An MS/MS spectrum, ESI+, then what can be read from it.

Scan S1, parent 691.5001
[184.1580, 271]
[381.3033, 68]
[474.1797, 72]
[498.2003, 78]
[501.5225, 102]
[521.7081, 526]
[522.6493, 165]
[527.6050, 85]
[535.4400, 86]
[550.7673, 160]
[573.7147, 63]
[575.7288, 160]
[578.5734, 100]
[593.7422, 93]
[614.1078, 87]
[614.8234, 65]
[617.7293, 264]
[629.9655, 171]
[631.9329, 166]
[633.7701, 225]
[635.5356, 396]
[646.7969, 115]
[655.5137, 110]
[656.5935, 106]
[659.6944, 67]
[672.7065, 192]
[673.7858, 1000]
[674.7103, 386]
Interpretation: Likely inorganic or metal-containing ion. Confidence 0.65. Eluted at 2568 s.

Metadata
Organism or sample type: Homo sapiens
Mass spectrometer: LTQ Orbitrap Velos
Sample: material: primary human airway epithelial cells; time: 0 h; method: lipidomics LC-MS/MS positive mode, HSS T3 column, LTQ Orbitrap Velos; treatment: mock infection
Study: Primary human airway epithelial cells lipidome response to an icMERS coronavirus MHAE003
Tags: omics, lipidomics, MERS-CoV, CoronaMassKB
